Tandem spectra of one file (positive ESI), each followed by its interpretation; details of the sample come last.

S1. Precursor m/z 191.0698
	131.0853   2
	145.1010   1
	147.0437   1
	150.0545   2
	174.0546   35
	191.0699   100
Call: Best ion formula, uncertain: C11H11O3+. This scan alone may not settle the call. It comes off at 4.0 min.

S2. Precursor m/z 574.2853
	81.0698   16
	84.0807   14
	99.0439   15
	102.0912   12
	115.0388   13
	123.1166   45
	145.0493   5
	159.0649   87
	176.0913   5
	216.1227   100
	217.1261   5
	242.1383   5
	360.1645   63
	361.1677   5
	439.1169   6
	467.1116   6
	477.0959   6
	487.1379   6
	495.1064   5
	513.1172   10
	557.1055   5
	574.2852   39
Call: Best ion formula, uncertain: C27H44NO12+. (p = 0.78). It comes off at 4.0 min.

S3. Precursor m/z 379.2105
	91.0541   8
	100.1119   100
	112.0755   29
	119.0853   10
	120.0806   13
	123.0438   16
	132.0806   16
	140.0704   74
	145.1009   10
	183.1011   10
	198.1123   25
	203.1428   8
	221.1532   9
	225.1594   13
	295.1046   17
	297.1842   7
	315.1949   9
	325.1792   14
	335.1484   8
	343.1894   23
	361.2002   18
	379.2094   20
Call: Losses from the precursor: H2O to 361.2002, 2 H2O to 343.1894, 3 H2O to 325.1792. Small ions: 140.0704 C7H10NO2+, 132.0806 C9H10N+, 123.0438 C7H7O2+, 112.0755 C6H10NO+, 100.1119 C6H14N+. It comes off at 4.0 min.

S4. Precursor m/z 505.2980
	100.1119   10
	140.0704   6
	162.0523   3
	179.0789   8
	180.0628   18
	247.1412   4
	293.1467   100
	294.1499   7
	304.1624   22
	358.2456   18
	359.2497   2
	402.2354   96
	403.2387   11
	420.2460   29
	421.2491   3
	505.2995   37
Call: Assigned ions: 420.2460 C20H35N3NaO5+, 402.2354 C20H33N3NaO4+, 304.1624 C14H23N3NaO3+, 293.1467 C13H22N2NaO4+. C24H42N4NaO6+; most likely C24H42N4O6 as [M+Na]+. No structure assigned. (p = 0.84). It comes off at 4.0 min.
Candidates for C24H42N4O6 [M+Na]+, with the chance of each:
  CCC(C)C(NC(=O)C1CCCN1C(C)=O)C(=O)N(C)C(C(=O)N(C)C(C)C(=O)O)C(C)CC (in silico), p=0.13
  not listed, p=0.87

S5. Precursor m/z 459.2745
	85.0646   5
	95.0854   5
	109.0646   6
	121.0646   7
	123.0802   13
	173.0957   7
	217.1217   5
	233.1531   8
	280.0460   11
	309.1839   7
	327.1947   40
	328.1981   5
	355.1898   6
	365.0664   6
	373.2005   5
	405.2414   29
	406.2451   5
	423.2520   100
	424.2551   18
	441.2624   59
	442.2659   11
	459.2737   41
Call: Fragments: 441.2624 C27H37O5+, 423.2520 C27H35O4+, 405.2414 C27H33O3+, 327.1947 C21H27O3+. C27H39O6+; most likely C27H38O6 as [M+H]+. No structure assigned. Class: Steroids and steroid derivatives. (p = 0.71). It comes off at 4.0 min.

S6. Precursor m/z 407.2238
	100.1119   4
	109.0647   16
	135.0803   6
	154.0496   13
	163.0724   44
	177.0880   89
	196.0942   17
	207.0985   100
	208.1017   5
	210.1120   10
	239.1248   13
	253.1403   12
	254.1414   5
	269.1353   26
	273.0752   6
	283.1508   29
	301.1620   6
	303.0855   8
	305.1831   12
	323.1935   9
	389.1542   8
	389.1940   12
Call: Assigned ions: 207.0985 C8H11N6O+, 177.0880 C7H9N6+. C15H31N6O7+; most likely C15H30N6O7 as [M+H]+. No structure assigned. (p = 0.73). It comes off at 4.0 min.
Candidates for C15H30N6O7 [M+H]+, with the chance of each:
  COCOCN(COC)c1nc(N(CO)COC)nc(N(COC)COC)n1, p=0.49
  not listed, p=0.51

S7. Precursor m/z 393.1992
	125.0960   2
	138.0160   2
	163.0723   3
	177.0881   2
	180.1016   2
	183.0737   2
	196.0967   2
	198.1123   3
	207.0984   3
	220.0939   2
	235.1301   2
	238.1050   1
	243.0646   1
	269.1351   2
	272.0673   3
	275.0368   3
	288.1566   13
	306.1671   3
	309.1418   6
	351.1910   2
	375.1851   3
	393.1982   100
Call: C18H30N2NaO6+; most likely C18H30N2O6 as [M+Na]+. No structure assigned. This scan alone may not settle the call. (p = 0.73). It comes off at 4.0 min.
Candidates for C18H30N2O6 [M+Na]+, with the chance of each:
  CC(C)OCCOCc1ccc(OCC(O)CN(N=O)C(C)C)cc1O (in silico), p=0.06
  CC(C)OCCOCc1ccc(OCC(O)CN(N=O)C(C)C)c(O)c1 (in silico), p=0.03
  CC(CO)OCCOCc1ccc(OCC(O)CN(N=O)C(C)C)cc1 (in silico), p=0.03
  not listed, p=0.88

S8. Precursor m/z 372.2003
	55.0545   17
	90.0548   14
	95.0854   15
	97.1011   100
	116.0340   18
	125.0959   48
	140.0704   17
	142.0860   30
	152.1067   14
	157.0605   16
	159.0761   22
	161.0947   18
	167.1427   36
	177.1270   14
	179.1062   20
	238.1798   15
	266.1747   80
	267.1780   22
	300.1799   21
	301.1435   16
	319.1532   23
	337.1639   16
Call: Losses from the precursor: H2O + NH3 to 337.1639. Best ion formula, uncertain: C18H30NO7+. (p = 0.76). It comes off at 4.0 min.

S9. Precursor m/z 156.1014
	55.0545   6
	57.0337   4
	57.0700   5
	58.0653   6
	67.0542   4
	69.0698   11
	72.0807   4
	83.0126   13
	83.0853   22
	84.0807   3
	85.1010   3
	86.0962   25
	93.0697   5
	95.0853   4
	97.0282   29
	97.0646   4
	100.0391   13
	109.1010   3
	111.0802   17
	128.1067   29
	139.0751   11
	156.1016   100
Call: Losses from the precursor: CO to 128.1067, CH3NO to 111.0802, C4H8 to 100.0391, C3H9N to 97.0282. Peaks explained: 128.1067 C7H14NO+, 97.0282 C5H5O2+, 86.0962 C5H12N+, 83.0853 C6H11+. Tentatively Bemegride, CCC1(C)CC(=O)NC(=O)C1 or a related isomer (C8H13NO2, [M+H]+). (p = 0.54). It comes off at 4.0 min.
Candidates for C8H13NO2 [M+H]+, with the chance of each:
  Bemegride, CCC1(C)CC(=O)NC(=O)C1, p=0.17
  3,3-diethylpyrrolidine-2,5-dione, CCC1(CC)CC(=O)NC1=O, p=0.05
  not listed, p=0.78

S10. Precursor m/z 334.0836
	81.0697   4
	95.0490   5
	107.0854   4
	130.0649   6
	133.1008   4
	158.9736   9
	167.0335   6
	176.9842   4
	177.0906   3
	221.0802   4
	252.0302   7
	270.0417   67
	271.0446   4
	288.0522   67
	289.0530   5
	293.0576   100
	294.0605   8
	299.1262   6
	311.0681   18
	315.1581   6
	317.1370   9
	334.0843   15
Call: Small ions: 130.0649 C9H8N+, 95.0490 C6H7O+. It comes off at 4.1 min.

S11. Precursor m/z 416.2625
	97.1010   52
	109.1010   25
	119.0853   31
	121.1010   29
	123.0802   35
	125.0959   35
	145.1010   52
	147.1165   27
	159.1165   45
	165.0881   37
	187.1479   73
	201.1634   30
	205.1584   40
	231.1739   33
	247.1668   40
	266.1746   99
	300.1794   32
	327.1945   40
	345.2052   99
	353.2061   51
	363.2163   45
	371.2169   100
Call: Assigned ions: 345.2052 C21H29O4+, 266.1746 C15H24NO3+. Composition C21H38NO7+; not identified further. (p = 0.92). It comes off at 4.1 min.

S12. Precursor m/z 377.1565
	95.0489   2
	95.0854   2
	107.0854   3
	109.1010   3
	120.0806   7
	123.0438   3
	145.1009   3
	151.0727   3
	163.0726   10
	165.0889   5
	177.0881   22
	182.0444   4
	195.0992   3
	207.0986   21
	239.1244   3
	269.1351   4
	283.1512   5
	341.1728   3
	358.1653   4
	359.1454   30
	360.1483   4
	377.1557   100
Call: Losses from the precursor: H2O to 359.1454. Candidate ion formulas, none certain: C18H26NaO7+, score 0.67. The first would be C18H26O7 as [M+Na]+. Assuming C18H26NaO7+: fragment formulas: 359.1454 C18H24NaO6+, 207.0986 C10H16NaO3+, 177.0881 C9H14NaO2+. It comes off at 4.1 min.

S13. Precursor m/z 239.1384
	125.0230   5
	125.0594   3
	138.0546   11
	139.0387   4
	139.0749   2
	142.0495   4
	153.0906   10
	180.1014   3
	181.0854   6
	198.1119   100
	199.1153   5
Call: Best ion formula, uncertain: C12H19N2O3+. (p = 0.87). It comes off at 4.1 min.

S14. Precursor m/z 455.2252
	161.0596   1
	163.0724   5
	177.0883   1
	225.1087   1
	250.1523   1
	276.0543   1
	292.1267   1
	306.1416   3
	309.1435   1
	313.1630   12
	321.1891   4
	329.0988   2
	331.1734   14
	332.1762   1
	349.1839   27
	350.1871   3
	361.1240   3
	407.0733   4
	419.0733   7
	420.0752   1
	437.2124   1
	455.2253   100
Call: C22H32N4NaO5+; most likely C22H32N4O5 as [M+Na]+. No structure assigned. This scan alone may not settle the call. (p = 0.76). It comes off at 4.1 min.
Candidates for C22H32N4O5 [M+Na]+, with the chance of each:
  CC(C)CC1NC(=O)C(C)N(C)C(=O)CNC(=O)C(C(O)c2ccccc2)N(C)C1=O, p=0.37
  not listed, p=0.63

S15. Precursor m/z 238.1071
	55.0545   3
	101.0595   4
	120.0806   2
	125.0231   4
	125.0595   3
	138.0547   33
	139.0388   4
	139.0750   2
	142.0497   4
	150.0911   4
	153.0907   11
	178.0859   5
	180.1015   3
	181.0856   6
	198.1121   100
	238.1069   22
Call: Fragment formulas: 181.0856 C10H13O3+, 178.0859 C10H12NO2+, 153.0907 C9H13O2+, 142.0497 C6H8NO3+, 138.0547 C7H8NO2+, 125.0231 C6H5O3+. C12H16NO4+; most likely C12H16NO4 as [M]+. No structure assigned. (p = 0.77). It comes off at 4.1 min.
Candidates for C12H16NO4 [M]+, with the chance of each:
  COC(=O)c1ccc[n+](CCCCC(=O)O)c1 (in silico), p=0.12
  not listed, p=0.88

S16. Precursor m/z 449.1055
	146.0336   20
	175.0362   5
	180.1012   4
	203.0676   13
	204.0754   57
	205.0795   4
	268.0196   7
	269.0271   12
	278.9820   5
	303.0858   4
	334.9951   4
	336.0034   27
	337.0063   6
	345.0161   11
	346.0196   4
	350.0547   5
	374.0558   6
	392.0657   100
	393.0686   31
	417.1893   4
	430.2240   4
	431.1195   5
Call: Best ion formula, uncertain: C20H26NaO6S2+. This scan alone may not settle the call. It comes off at 4.1 min.

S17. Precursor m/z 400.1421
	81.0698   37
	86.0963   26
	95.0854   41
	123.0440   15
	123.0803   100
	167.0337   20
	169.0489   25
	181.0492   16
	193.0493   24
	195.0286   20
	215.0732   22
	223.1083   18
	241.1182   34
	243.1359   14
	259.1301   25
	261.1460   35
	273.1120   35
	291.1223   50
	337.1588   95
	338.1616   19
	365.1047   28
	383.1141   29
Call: Losses from the precursor: H2O + NH3 to 365.1047. Composition C18H26NO7S+; not identified further. This scan alone may not settle the call. (p = 0.91). It comes off at 4.1 min.

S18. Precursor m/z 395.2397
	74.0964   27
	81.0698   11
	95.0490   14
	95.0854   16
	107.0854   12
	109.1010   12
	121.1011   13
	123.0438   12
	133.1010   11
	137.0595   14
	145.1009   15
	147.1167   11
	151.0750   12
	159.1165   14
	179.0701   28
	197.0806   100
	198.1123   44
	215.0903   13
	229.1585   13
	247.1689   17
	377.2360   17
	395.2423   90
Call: Peaks explained: 197.0806 C10H13O4+, 179.0701 C10H11O3+. Best ion formula, uncertain: C22H35O6+. (p = 0.72). It comes off at 4.1 min.

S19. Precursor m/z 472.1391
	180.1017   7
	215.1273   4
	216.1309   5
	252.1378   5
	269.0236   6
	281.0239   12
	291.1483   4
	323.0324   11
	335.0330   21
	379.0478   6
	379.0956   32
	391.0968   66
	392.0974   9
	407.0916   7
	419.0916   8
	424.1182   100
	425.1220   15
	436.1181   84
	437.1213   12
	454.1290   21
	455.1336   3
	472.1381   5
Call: Losses from the precursor: H2O to 454.1290, 2 H2O to 436.1181. It comes off at 4.2 min.

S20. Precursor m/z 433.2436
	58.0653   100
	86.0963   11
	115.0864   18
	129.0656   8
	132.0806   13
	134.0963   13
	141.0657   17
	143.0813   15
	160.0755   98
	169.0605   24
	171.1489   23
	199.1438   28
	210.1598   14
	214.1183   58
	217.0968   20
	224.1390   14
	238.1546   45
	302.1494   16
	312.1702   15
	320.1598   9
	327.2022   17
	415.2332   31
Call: Losses from the precursor: H2O to 415.2332. Peaks explained: 238.1546 C12H20N3O2+, 214.1183 C9H16N3O3+, 160.0755 C10H10NO+, 58.0653 C3H8N+. Tentatively CC(C)CC1NC(=O)C(C)N(C)C(=O)CNC(=O)C(C(O)c2ccccc2)N(C)C1=O or a related isomer (C22H32N4O5, [M+H]+). (p = 0.66). It comes off at 4.2 min.
Candidates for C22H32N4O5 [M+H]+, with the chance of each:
  CC(C)CC1NC(=O)C(C)N(C)C(=O)CNC(=O)C(C(O)c2ccccc2)N(C)C1=O, p=0.66
  not listed, p=0.34

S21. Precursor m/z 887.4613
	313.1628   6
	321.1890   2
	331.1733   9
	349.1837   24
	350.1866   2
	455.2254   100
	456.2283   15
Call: Tentatively CC(C)CC1NC(=O)C(C)N(C)C(=O)CNC(=O)C(C(O)c2ccccc2)N(C)C1=O or a related isomer (C22H32N4O5, [2M+Na]+). Class: Carboxylic acids and derivatives. This ion alone may not settle the call. (p = 0.59). It comes off at 4.2 min.

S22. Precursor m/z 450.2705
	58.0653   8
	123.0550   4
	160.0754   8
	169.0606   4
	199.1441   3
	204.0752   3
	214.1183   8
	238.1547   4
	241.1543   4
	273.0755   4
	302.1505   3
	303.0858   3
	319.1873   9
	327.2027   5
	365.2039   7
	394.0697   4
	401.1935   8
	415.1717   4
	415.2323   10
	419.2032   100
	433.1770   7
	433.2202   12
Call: Best ion formula, uncertain: C22H36N5O5+. This scan alone may not settle the call. Some main peaks are unassigned, so the spectrum may be mixed. It comes off at 4.2 min.

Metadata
Mass spectrometer: Q Exactive
Sample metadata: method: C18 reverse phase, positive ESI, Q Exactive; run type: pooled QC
Study: Chemical and Genetic Fungal Diversity
